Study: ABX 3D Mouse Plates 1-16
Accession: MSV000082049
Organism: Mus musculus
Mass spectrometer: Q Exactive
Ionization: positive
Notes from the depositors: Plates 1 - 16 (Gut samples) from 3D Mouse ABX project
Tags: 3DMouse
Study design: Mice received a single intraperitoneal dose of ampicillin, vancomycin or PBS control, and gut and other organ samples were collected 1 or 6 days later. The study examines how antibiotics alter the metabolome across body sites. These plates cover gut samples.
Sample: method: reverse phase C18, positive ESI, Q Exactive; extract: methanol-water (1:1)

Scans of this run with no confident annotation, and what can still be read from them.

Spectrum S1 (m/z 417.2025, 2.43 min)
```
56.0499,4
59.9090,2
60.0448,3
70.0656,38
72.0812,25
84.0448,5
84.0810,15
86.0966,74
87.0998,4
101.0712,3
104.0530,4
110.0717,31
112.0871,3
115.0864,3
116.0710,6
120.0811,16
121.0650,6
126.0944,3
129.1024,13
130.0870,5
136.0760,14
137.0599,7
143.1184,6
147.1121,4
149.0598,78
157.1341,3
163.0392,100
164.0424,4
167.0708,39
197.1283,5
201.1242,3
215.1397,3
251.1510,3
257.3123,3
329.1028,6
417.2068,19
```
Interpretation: Formula candidates: C22H29N2O6+ (score 0.68, explains 94%). If right, neutral C22H28N2O6, [M+H]+. If C22H29N2O6+: peaks explained: 329.1028 C18H17O6+, 197.1283 C10H17N2O2+, 167.0708 C9H11O3+, 163.0392 C9H7O3+, 149.0598 C9H9O2+, 143.1184 C7H15N2O+, 137.0599 C8H9O2+, 136.0760 C8H10NO+, 130.0870 C6H12NO2+, 129.1024 C6H13N2O+, 121.0650 C8H9O+, 120.0811 C8H10N+, 116.0710 C5H10NO2+, 86.0966 C5H12N+, 84.0810 C5H10N+, 84.0448 C4H6NO+, 72.0812 C4H10N+, 70.0656 C4H8N+. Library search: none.

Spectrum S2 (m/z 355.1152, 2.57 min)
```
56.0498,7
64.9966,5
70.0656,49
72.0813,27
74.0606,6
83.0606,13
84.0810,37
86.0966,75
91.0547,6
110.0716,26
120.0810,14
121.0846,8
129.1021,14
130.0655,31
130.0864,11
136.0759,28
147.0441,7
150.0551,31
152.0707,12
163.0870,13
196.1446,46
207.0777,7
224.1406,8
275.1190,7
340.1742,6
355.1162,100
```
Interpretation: Fragments with one fitting formula: 136.0759 C8H10NO+, 130.0864 C6H12NO2+, 130.0655 C9H8N+, 120.0810 C8H10N+, 110.0716 C5H8N3+, 91.0547 C7H7+, 86.0966 C5H12N+, 84.0810 C5H10N+, 83.0606 C4H7N2+, 74.0606 C3H8NO+, 72.0813 C4H10N+, 70.0656 C4H8N+, 56.0498 C3H6N+. Formula: undetermined. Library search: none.

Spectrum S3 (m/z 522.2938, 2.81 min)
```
56.0502,6 <C3H6N+>
70.0656,48 <C4H8N+>
72.0812,42 <C4H10N+>
74.0605,6 <C3H8NO+>
84.0446,10 <C4H6NO+>
84.0810,9 <C5H10N+>
86.0966,100 <C5H12N+>
101.8951,4
102.0551,7 <C4H8NO2+>
110.0716,23 <C5H8N3+>
116.0707,5 <C5H10NO2+>
120.0812,29 <C8H10N+>
129.1023,16 <C6H13N2O+>
130.0862,5 <C6H12NO2+>
136.0761,42 <C8H10NO+>
147.1129,6 <C6H15N2O2+>
157.1337,5 <C8H17N2O+>
173.1290,7 <C8H17N2O2+>
196.7748,4
200.1383,7
201.1241,6 <C9H17N2O3+>
265.1212,5
265.1528,4
421.1934,5
522.2971,8 <C25H40N5O7+ precursor>
```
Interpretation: Ion C25H40N5O7+, likely [M+H]+ of C25H39N5O7; structure open. (p = 0.71)

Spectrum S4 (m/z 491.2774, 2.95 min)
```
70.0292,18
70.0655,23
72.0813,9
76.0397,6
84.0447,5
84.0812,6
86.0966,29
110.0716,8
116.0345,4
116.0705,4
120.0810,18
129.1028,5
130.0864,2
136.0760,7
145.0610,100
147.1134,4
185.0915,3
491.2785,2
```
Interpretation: Fragments with one fitting formula: 145.0610 C5H9N2O3+, 136.0760 C8H10NO+, 120.0810 C8H10N+, 110.0716 C5H8N3+, 86.0966 C5H12N+, 84.0812 C5H10N+, 76.0397 C2H6NO2+, 72.0813 C4H10N+, 70.0655 C4H8N+, 70.0292 C3H4NO+. Formula: undetermined. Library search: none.

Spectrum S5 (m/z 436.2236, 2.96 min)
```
60.0450,3 <C2H6NO+>
70.0656,38 <C4H8N+>
72.0812,46 <C4H10N+>
74.0604,5 <C3H8NO+>
84.0446,7 <C4H6NO+>
84.0810,19 <C5H10N+>
86.0966,81 <C5H12N+>
87.1002,4
88.0391,7 <C3H6NO2+>
110.0718,13 <C5H8N3+>
116.0710,6 <C5H10NO2+>
120.0813,27 <C8H10N+>
129.1024,5 <C6H13N2O+>
130.0865,5 <C6H12NO2+>
136.0763,6 <C8H10NO+>
145.0285,5 <C9H5O2+>
173.1295,4 <C8H17N2O2+>
185.1652,9 <C10H21N2O+>
213.1602,4 <C11H21N2O2+>
265.0859,6 <C17H13O3+ (loss of C8H17N3O)>
291.0659,26 <C18H11O4+ (loss of C7H19N3)>
320.1282,6 <C20H18NO3+ (loss of C5H12N2O)>
348.1235,75 <C21H18NO4+ (loss of C4H12N2)>
349.1266,5
363.2007,7
419.1971,46 <C25H27N2O4+ (loss of NH3)>
436.2243,100 <C25H30N3O4+ precursor>
```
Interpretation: Ion C25H30N3O4+, likely [M+H]+ of C25H29N3O4; structure open. A better scan would help confirm this. (p = 0.82).
Possible structures for C25H29N3O4 [M+H]+ (probability): Cadabicine, O=C1C=Cc2ccc(O)c(c2)Oc2ccc(cc2)C=CC(=O)NCCCNCCCCN1 (17%) | O=C1C=Cc2ccc(cc2)Oc2cc(ccc2O)C=CC(=O)NCCCNCCCCN1 (in silico) (5%) | other (78%)

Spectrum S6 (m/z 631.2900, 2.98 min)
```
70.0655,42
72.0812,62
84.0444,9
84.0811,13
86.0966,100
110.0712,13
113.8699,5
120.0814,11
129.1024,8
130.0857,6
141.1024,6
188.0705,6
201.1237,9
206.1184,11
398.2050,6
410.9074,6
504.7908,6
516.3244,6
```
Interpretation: Fragments with one fitting formula: 141.1024 C7H13N2O+, 129.1024 C6H13N2O+, 120.0814 C8H10N+, 110.0712 C5H8N3+, 86.0966 C5H12N+, 84.0811 C5H10N+, 84.0444 C4H6NO+, 72.0812 C4H10N+, 70.0655 C4H8N+. Formula: undetermined. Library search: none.

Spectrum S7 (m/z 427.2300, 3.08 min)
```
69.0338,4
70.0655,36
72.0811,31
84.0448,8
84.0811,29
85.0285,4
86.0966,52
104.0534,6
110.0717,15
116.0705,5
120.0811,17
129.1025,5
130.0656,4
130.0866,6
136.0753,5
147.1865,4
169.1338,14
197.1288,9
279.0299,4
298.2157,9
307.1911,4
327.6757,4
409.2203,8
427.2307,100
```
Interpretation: Precursor loses H2O to 409.2203. Fragments with one fitting formula: 169.1338 C9H17N2O+, 130.0866 C6H12NO2+, 130.0656 C9H8N+, 129.1025 C6H13N2O+, 120.0811 C8H10N+, 116.0705 C5H10NO2+, 86.0966 C5H12N+, 85.0285 C4H5O2+, 84.0811 C5H10N+, 84.0448 C4H6NO+, 72.0811 C4H10N+, 70.0655 C4H8N+, 69.0338 C4H5O+. Formula candidates: C18H31N6O6+ (score 0.43, explains 93%). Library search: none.

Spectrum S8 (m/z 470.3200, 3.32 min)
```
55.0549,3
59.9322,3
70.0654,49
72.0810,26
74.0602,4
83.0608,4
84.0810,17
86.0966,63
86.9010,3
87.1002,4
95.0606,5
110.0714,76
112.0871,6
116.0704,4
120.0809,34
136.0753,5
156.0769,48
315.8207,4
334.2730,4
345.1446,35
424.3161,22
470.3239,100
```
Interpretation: Precursor loses CH2O2 to 424.3161. Fragments with one fitting formula: 156.0769 C6H10N3O2+, 120.0809 C8H10N+, 116.0704 C5H10NO2+, 112.0871 C5H10N3+, 110.0714 C5H8N3+, 95.0606 C5H7N2+, 86.0966 C5H12N+, 84.0810 C5H10N+, 83.0608 C4H7N2+, 74.0602 C3H8NO+, 72.0810 C4H10N+, 70.0654 C4H8N+. Formula: undetermined. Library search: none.

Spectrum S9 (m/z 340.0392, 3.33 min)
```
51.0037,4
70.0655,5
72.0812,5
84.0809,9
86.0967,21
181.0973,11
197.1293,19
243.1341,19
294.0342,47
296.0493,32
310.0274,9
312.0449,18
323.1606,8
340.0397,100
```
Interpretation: Precursor loses CO to 312.0449, CO2 to 296.0493, CH2O2 to 294.0342. Fragments with one fitting formula: 86.0967 C5H12N+, 84.0809 C5H10N+, 72.0812 C4H10N+, 70.0655 C4H8N+. Formula: undetermined. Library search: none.

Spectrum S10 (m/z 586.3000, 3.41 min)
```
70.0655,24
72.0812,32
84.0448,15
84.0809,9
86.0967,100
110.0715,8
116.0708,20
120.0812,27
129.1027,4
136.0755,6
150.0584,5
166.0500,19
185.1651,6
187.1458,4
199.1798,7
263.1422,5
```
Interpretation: Fragments with one fitting formula: 120.0812 C8H10N+, 116.0708 C5H10NO2+, 110.0715 C5H8N3+, 86.0967 C5H12N+, 84.0809 C5H10N+, 84.0448 C4H6NO+, 72.0812 C4H10N+, 70.0655 C4H8N+. Formula: undetermined. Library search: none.

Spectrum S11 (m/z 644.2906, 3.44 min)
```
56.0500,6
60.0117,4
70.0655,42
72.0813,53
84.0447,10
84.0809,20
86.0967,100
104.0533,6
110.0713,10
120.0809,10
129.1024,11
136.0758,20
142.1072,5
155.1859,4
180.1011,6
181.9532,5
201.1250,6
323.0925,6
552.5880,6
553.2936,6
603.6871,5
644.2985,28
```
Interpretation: Fragments with one fitting formula: 136.0758 C8H10NO+, 129.1024 C6H13N2O+, 120.0809 C8H10N+, 110.0713 C5H8N3+, 86.0967 C5H12N+, 84.0809 C5H10N+, 84.0447 C4H6NO+, 72.0813 C4H10N+, 70.0655 C4H8N+, 56.0500 C3H6N+. Formula: undetermined. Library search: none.

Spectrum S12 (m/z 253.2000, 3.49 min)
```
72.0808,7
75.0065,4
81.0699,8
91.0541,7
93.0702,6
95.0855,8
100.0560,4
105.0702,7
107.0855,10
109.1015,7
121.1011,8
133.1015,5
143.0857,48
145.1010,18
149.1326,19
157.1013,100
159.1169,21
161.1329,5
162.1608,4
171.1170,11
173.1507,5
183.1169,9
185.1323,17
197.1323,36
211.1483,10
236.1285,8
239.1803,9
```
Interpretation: Fragments with one fitting formula: 149.1326 C11H17+, 121.1011 C9H13+, 109.1015 C8H13+, 107.0855 C8H11+, 95.0855 C7H11+, 93.0702 C7H9+, 81.0699 C6H9+, 72.0808 C4H10N+. Formula: undetermined. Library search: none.

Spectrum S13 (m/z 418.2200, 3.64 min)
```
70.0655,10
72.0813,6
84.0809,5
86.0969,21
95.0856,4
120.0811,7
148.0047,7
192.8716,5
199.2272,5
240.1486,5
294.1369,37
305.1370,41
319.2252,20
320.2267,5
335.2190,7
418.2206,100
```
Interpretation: Fragments with one fitting formula: 120.0811 C8H10N+, 95.0856 C7H11+, 86.0969 C5H12N+, 84.0809 C5H10N+, 72.0813 C4H10N+, 70.0655 C4H8N+. Formula: undetermined. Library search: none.

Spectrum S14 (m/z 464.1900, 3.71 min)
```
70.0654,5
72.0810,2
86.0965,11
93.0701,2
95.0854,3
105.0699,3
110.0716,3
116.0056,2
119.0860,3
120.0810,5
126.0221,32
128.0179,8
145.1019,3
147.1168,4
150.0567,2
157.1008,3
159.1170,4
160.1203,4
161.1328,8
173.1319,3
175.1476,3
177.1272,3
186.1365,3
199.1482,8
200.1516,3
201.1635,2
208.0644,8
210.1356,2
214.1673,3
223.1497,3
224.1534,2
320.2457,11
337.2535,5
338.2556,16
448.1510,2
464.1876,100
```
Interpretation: Fragments with one fitting formula: 173.1319 C13H17+, 161.1328 C12H17+, 159.1170 C12H15+, 157.1008 C12H13+, 147.1168 C11H15+, 145.1019 C11H13+, 120.0810 C8H10N+, 119.0860 C9H11+, 110.0716 C5H8N3+, 105.0699 C8H9+, 95.0854 C7H11+, 93.0701 C7H9+, 86.0965 C5H12N+, 72.0810 C4H10N+, 70.0654 C4H8N+. Formula: undetermined. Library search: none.

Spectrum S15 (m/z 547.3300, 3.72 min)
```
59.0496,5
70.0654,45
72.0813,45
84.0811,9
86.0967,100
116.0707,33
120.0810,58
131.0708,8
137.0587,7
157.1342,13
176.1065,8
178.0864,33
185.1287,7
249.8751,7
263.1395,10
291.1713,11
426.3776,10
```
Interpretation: Fragments with one fitting formula: 157.1342 C8H17N2O+, 131.0708 C6H11O3+, 120.0810 C8H10N+, 116.0707 C5H10NO2+, 86.0967 C5H12N+, 84.0811 C5H10N+, 72.0813 C4H10N+, 70.0654 C4H8N+, 59.0496 C3H7O+. Formula: undetermined. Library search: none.

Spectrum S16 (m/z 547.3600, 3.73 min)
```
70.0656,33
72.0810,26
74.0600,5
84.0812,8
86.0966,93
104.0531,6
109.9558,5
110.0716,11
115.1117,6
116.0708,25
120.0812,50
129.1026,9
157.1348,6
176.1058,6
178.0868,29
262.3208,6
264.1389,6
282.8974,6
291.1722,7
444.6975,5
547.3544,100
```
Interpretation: Fragments with one fitting formula: 129.1026 C6H13N2O+, 120.0812 C8H10N+, 116.0708 C5H10NO2+, 110.0716 C5H8N3+, 86.0966 C5H12N+, 84.0812 C5H10N+, 74.0600 C3H8NO+, 72.0810 C4H10N+, 70.0656 C4H8N+. Formula candidates: C27H51N2O9+ (score 0.13, explains 72%); C28H47N6O5+ (score 0.08, explains 80%). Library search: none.
